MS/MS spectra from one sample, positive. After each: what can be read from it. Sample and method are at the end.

{"title": "F1", "precursor": 297.1061, "charge_state": "1+", "mz_values": [72.0805,84.0441,87.0438,110.0711,114.0546,114.0914,126.0522,143.1182,156.0645,156.0766,192.0629,194.0421,209.0905,297.1061], "intensity_values": [260,141,189,1000,120,105,280,178,165,720,238,503,115,559], "annotation": ["C4H10N+","C4H6NO+","C4H7O2+","","C5H8NO2+","C6H12NO+","C4H9NNaO2+","C7H15N2O+","C7H10NO3+","","C8H11NNaO3+","C7H9NNaO4+","","C11H18N2NaO6+ precursor"]}
Call: Ion C11H18N2NaO6+, likely [M+Na]+ of C11H18N2O6; structure open. Likely class: Carboxylic acids and derivatives. Another ion of the same compound would help confirm this. Eluted at 1.5 min.

{"title": "F2", "precursor": 477.1978, "charge_state": "1+", "mz_values": [130.0496,133.0760,216.1126,219.1130,239.0806,262.1186,348.1556,477.1990], "intensity_values": [68,73,128,170,57,727,1000,385], "annotation": ["C5H8NO3+","C8H9N2+","C12H14N3O+","C12H15N2O2+","C14H11N2O2+","C13H16N3O3+","C17H22N3O5+","C22H29N4O8+ precursor"]}
Call: Tentative composition C22H29N4O8+. Eluted at 1.5 min.

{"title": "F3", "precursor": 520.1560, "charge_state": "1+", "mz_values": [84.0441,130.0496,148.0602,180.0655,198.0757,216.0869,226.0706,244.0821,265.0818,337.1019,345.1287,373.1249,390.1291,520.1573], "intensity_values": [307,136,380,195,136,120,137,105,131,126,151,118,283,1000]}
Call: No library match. No confident formula. Small ions: 148.0602 C5H10NO4+, 130.0496 C5H8NO3+, 84.0441 C4H6NO+. Often a marker: 84.0441 (glutamate or glutamine fragment); isomers are possible. Eluted at 1.4 min.

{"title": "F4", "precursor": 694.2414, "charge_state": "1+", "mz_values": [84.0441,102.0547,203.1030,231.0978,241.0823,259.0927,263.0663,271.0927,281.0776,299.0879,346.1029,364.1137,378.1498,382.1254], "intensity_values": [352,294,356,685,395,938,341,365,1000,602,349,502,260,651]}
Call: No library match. No confident formula. Small ions: 102.0547 C4H8NO2+, 84.0441 C4H6NO+. Often a marker: 84.0441 (glutamate or glutamine fragment); isomers are possible. Eluted at 1.3 min.

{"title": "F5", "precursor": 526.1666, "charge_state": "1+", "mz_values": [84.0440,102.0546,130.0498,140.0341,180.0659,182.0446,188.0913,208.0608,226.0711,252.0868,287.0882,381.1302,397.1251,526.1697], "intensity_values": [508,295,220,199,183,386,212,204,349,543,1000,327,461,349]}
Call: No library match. No confident formula. Small ions: 140.0341 C6H6NO3+, 130.0498 C5H8NO3+, 102.0546 C4H8NO2+, 84.0440 C4H6NO+. Often a marker: 84.0440 (glutamate or glutamine fragment); isomers are possible. Eluted at 1.5 min.

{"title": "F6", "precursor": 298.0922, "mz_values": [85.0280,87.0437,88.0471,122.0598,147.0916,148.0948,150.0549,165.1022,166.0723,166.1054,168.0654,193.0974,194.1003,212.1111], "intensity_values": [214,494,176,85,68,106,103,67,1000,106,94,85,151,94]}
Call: Tentative composition C13H16NO7+. Another ion of the same compound would help confirm this. Eluted at 1.3 min.

{"title": "F7", "precursor": 348.1551, "mz_values": [70.0649,84.0440,85.0280,97.0280,130.0498,135.0912,136.0616,159.0915,173.1075,175.0869,201.1021,204.1132,219.1131,348.1561], "intensity_values": [56,102,55,49,67,104,748,1000,62,100,66,105,488,354], "annotation": ["C4H8N+","C4H6NO+","C4H5O2+","C5H5O2+","C5H8NO3+","C8H11N2+","","C10H11N2+","C11H13N2+","C10H11N2O+","C12H13N2O+","C11H14N3O+","C12H15N2O2+","C17H22N3O5+ precursor"]}
Call: Tentative composition C17H22N3O5+. Eluted at 1.5 min.

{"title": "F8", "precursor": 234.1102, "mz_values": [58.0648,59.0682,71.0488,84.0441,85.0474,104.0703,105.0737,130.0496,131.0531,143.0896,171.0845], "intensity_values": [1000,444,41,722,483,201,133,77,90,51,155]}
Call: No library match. No confident formula. Small ions: 130.0496 C5H8NO3+, 104.0703 C4H10NO2+, 84.0441 C4H6NO+, 58.0648 C3H8N+. Often a marker: 84.0441 (glutamate or glutamine fragment); isomers are possible. Eluted at 1.2 min.

{"title": "F9", "precursor": 466.0972, "mz_values": [84.0440,97.0281,102.0547,130.0497,172.0597,176.0565,194.0668,204.0521,208.0465,236.0773,254.0540,254.0881], "intensity_values": [61,42,59,52,69,129,310,43,101,91,69,1000], "annotation": ["C4H6NO+","C5H5O2+","C4H8NO2+","C5H8NO3+","","C7H6N5O+","C7H8N5O2+","","C7H6N5O3+","C9H10N5O3+","C6H13N3O6P+","C9H12N5O4+"]}
Call: Tentative composition C14H21N5O11P+. Eluted at 1.2 min.

{"title": "F10", "precursor": 337.1033, "charge_state": "1+", "mz_values": [134.0598,151.0865,156.0656,163.0864,164.9842,201.1022,209.0923,217.0973,245.0923,247.1080,263.1028,293.1138,309.1087,337.1032], "intensity_values": [151,357,161,230,202,275,215,585,293,534,1000,221,164,669], "annotation": ["C8H8NO+","C8H11N2O+","C7H10NO3+","C9H11N2O+","","C12H13N2O+","C10H13N2O3+","C12H13N2O2+","C13H13N2O3+ loss of C2H4O4","C13H15N2O3+ loss of C2H2O4","C13H15N2O4+ loss of C2H2O3","","C14H17N2O6+ loss of CO","C15H17N2O7+ precursor"]}
Call: Tentative composition C15H17N2O7+. Eluted at 1.4 min.

{"title": "F11", "precursor": 464.1514, "charge_state": "1+", "mz_values": [84.0442,102.0548,114.0549,130.0496,136.0618,142.0498,148.0605,160.0603,162.0771,170.0447,252.0727,288.0988,328.0356,464.1455], "intensity_values": [260,83,376,134,85,692,268,618,89,155,1000,60,62,68], "annotation": ["C4H6NO+","C4H8NO2+","C5H8NO2+","C5H8NO3+","","C6H8NO3+","C5H10NO4+","C6H10NO4+","","C7H8NO4+","C11H12N2O5+•","","","C17H26N3O12+ precursor"]}
Call: Tentative composition C17H26N3O12+. Eluted at 1.2 min.

{"title": "F12", "precursor": 479.1511, "charge_state": "1+", "mz_values": [84.0441,102.0549,103.0388,130.0498,156.0654,174.0762,257.0772,258.0968,331.1158,341.0988,349.1248,433.1462,461.1423,479.1524], "intensity_values": [417,189,158,122,276,751,178,134,172,127,126,221,130,1000], "annotation": ["C4H6NO+","C4H8NO2+","C4H7O3+","C5H8NO3+","C7H10NO3+","C7H12NO4+","C10H13N2O6+","C11H16NO6+","","","","","","C18H27N2O13+ precursor"]}
Call: Tentative composition C18H27N2O13+. Likely class: Carboxylic acids and derivatives. Eluted at 1.2 min.

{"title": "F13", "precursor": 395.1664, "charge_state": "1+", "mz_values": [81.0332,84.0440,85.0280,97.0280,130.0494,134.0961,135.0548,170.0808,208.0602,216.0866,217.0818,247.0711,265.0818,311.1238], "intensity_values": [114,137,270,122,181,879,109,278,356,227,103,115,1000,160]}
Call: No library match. No confident formula. Small ions: 170.0808 C8H12NO3+, 134.0961 C9H12N+, 130.0494 C5H8NO3+, 97.0280 C5H5O2+, 85.0280 C4H5O2+, 84.0440 C4H6NO+, 81.0332 C5H5O+. Eluted at 1.2 min.

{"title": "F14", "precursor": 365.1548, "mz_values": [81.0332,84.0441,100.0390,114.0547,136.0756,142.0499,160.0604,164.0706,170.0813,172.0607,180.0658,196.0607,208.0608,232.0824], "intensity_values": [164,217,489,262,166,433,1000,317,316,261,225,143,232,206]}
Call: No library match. No confident formula. Small ions: 170.0813 C8H12NO3+, 160.0604 C6H10NO4+, 142.0499 C6H8NO3+, 136.0756 C8H10NO+, 114.0547 C5H8NO2+, 100.0390 C4H6NO2+, 84.0441 C4H6NO+, 81.0332 C5H5O+. Often a marker: 136.0756 (tyrosine immonium), 84.0441 (glutamate or glutamine fragment); isomers are possible. Eluted at 1.2 min.

{"title": "F15", "precursor": 482.1407, "charge_state": "1+", "mz_values": [84.0443,85.0281,114.0549,142.0495,160.0599,206.0662,222.0877,242.0930,260.1027,288.0984,306.1087,334.1037,352.1139,482.1414], "intensity_values": [54,143,64,121,88,70,50,45,210,648,239,101,729,1000], "annotation": ["C4H6NO+","C4H5O2+","C5H8NO2+","C6H8NO3+","C6H10NO4+","C7H12NO6+","C10H12N3O3+","","C13H14N3O3+","","C14H16N3O5+","C15H16N3O6+","C15H18N3O7+","C20H24N3O11+ precursor"]}
Call: Tentative composition C20H24N3O11+. Likely class: Organooxygen compounds. Eluted at 1.3 min.
Ranked candidates for C20H23N3O11 [M+H]+: 0.36 CCN(CC)C(=O)C(C#N)=Cc1cc(OC2OC(C(=O)O)C(O)C(O)C2O)c(O)c([N+](=O)[O-])c1; 0.64 not listed

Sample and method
Source: Amycolatopsis japonicum
Mass spectrometer: Orbitrap ID-X
Preparation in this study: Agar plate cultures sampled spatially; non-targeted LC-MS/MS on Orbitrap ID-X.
Setting: agar plate
Data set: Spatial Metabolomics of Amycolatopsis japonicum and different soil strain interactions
